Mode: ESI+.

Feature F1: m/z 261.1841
90.8783 (2), 105.0259 (2), 116.0529 (3), 149.0235 (2), 159.1164 (2, C12H15+), 163.1109 (2, C11H15O+), 169.0999 (2), 205.1223 (12, C13H17O2+), 219.1735 (3, C15H23O+), 261.1844 (100, precursor)
Best ion formula, uncertain: C17H25O2+. Confidence 0.70. Observed at 0.1 min.

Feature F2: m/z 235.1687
88.0216 (10), 117.0697 (3, C9H9+), 123.0438 (3, C7H7O2+), 126.0547 (3), 138.0547 (4), 144.0659 (2), 179.1063 (24, C11H15O2+), 180.1096 (2), 235.1690 (100, precursor)
Likely formula C15H22O2 ([M+H]+, ion C15H23O2+). This scan alone may not settle the call. Confidence 0.77. Observed at 0.1 min.
Structure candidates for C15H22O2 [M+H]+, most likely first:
  8% 3,5-Ditert-butyl-4-hydroxybenzaldehyde, CC(C)(C)c1cc(C=O)cc(C(C)(C)C)c1O
  3% butyl 4-tert-butylbenzoate, CCCCOC(=O)c1ccc(C(C)(C)C)cc1
  89% something else

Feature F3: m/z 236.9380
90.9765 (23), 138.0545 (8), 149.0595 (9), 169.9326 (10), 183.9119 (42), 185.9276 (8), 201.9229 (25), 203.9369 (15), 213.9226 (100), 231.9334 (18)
Reads as inorganic or metal-containing ion. Confidence 0.80. Observed at 0.2 min.

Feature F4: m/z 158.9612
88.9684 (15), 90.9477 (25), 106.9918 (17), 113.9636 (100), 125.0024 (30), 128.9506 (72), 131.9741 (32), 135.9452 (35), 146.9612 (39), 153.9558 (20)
Reads as inorganic or metal-containing ion. Confidence 0.80. Observed at 0.2 min.

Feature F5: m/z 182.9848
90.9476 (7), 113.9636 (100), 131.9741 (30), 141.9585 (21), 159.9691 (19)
Reads as inorganic or metal-containing ion. Confidence 0.80. Observed at 0.2 min.

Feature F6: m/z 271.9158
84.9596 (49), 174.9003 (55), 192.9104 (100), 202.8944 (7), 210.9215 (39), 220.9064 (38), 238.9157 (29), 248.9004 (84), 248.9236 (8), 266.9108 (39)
Reads as inorganic or metal-containing ion. Confidence 0.80. Observed at 0.2 min.

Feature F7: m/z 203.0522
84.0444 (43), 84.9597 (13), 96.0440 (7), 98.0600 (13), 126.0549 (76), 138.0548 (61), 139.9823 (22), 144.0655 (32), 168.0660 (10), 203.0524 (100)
Best ion formula, uncertain: C6H12NaO6+. This scan alone may not settle the call. Some main peaks are unassigned, so the spectrum may be mixed. Observed at 0.2 min.

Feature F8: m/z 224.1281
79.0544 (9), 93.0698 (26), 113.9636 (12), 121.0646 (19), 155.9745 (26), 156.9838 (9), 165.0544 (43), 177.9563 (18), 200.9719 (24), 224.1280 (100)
Ion formula C12H18NO3+; adduct and structure open. Observed at 0.3 min.

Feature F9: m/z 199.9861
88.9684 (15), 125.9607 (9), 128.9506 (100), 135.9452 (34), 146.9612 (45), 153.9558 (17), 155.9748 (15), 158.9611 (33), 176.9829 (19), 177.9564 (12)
Reads as inorganic or metal-containing ion. Confidence 0.80. Observed at 0.3 min.

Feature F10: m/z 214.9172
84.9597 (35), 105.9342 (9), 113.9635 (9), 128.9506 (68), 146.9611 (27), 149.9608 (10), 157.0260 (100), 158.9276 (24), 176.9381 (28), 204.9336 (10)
Reads as inorganic or metal-containing ion. Confidence 0.80. Observed at 0.3 min.

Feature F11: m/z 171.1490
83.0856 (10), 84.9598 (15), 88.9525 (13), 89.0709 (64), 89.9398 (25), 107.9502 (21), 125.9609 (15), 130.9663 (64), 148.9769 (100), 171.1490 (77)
Best ion formula, uncertain: C9H19N2O+. Some main peaks are unassigned, so the spectrum may be mixed. Observed at 0.3 min.

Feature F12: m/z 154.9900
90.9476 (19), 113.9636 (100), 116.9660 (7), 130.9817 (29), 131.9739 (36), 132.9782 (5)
Reads as inorganic or metal-containing ion. Confidence 0.80. Observed at 0.4 min.

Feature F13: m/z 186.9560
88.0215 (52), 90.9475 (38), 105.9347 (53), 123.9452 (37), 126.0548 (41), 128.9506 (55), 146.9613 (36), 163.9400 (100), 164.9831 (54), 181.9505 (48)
Reads as inorganic or metal-containing ion. Confidence 0.80. Observed at 0.4 min.

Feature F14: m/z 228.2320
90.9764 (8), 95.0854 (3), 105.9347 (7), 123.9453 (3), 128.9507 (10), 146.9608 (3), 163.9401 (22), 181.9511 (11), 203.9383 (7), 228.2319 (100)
Reads as inorganic or metal-containing ion. Confidence 0.80. Observed at 0.4 min.

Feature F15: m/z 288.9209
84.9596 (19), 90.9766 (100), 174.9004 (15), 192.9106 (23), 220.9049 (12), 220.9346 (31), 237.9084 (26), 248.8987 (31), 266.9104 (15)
Reads as inorganic or metal-containing ion. Confidence 0.80. Observed at 0.5 min.

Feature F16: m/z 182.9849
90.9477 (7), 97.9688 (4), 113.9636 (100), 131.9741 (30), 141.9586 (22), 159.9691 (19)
Reads as inorganic or metal-containing ion. Confidence 0.80. Observed at 0.5 min.

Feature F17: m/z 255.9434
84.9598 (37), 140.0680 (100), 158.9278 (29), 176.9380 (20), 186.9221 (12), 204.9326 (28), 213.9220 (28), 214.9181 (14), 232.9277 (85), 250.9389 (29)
Reads as inorganic or metal-containing ion. Confidence 0.80. Observed at 0.6 min.

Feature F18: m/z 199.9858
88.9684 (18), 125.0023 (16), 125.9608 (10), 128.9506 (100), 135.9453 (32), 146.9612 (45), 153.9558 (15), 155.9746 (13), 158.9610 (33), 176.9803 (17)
Reads as inorganic or metal-containing ion. Confidence 0.80. Observed at 0.6 min.

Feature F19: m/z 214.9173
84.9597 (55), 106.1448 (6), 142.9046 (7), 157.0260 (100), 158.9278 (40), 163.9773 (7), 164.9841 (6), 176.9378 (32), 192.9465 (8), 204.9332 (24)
Reads as inorganic or metal-containing ion. Confidence 0.80. Observed at 0.7 min.

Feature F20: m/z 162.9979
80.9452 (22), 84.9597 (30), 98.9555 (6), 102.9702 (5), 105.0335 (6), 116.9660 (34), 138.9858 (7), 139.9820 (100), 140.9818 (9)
Reads as inorganic or metal-containing ion. Confidence 0.80. Observed at 0.7 min.

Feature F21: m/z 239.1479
84.9598 (5), 89.0598 (100, C4H9O2+), 133.0855 (37, C6H13O3+), 149.0605 (4), 195.1223 (7, C8H19O5+), 239.1479 (11, precursor)
[M+H]+ of C10H22O6; probably pentaethylene glycol, OCCOCCOCCOCCOCCO or a near isomer. Class: Organooxygen compounds. Confidence 0.81. Observed at 0.9 min.
Structure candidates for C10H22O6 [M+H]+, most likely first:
  42% pentaethylene glycol, OCCOCCOCCOCCOCCO
  58% something else

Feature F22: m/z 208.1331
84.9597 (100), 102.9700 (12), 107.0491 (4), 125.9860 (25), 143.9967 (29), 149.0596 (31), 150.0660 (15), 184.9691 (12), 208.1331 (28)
Best ion formula, uncertain: C12H18NO2+. Some main peaks are unassigned, so the spectrum may be mixed. Observed at 0.9 min.

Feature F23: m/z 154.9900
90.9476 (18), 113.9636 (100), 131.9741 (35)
Reads as inorganic or metal-containing ion. Confidence 0.80. Observed at 0.9 min.

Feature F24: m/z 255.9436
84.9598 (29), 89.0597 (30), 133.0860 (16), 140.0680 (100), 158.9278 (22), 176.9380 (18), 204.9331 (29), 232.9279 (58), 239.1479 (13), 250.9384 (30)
Reads as inorganic or metal-containing ion. Confidence 0.80. Observed at 0.9 min.

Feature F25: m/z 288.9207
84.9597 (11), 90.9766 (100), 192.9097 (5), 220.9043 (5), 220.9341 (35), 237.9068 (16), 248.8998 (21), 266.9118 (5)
Reads as inorganic or metal-containing ion. Confidence 0.80. Observed at 1.0 min.

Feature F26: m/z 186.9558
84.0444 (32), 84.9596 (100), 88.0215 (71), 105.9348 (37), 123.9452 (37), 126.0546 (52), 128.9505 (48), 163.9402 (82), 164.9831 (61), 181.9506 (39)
Reads as inorganic or metal-containing ion. Confidence 0.80. Observed at 1.0 min.

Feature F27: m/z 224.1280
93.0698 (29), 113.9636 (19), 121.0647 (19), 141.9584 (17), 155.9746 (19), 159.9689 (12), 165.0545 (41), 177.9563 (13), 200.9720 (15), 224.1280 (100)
Best ion formula, uncertain: C12H18NO3+. Observed at 1.0 min.

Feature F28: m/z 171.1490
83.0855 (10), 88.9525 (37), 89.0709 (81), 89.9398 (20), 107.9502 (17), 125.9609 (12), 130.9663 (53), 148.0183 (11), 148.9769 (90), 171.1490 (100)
Likely formula C9H18N2O ([M+H]+, ion C9H19N2O+). Some main peaks are unassigned, so the spectrum may be mixed. Observed at 1.1 min.

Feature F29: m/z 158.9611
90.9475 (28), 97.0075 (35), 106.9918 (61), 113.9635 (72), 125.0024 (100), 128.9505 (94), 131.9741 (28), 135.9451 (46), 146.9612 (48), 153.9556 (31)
Reads as inorganic or metal-containing ion. Confidence 0.80. Observed at 1.2 min.

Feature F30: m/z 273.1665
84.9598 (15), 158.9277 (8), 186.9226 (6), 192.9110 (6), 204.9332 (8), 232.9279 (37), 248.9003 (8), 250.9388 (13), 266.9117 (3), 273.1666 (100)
Reads as inorganic or metal-containing ion. Confidence 0.80. Observed at 1.2 min.

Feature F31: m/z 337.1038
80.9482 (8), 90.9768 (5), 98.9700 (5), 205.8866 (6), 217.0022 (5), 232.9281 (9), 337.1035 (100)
Ion formula C18H18NaO5+; adduct and structure open. This ion alone may not settle the call. Observed at 1.4 min.

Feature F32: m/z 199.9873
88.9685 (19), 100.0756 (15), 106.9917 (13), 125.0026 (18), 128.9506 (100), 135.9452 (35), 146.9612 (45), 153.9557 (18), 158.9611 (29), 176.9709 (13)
Reads as inorganic or metal-containing ion. Confidence 0.80. Observed at 1.4 min.

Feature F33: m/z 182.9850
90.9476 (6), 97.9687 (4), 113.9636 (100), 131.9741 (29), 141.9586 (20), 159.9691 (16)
Reads as inorganic or metal-containing ion. Confidence 0.80. Observed at 1.5 min.

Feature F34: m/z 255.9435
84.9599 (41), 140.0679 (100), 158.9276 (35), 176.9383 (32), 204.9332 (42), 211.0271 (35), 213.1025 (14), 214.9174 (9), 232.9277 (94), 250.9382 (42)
Reads as inorganic or metal-containing ion. Confidence 0.80. Observed at 1.5 min.

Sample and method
Mass spectrometer: Q Exactive
Run details: method: C18 UHPLC, Q Exactive, positive mode; run type: blank
Study: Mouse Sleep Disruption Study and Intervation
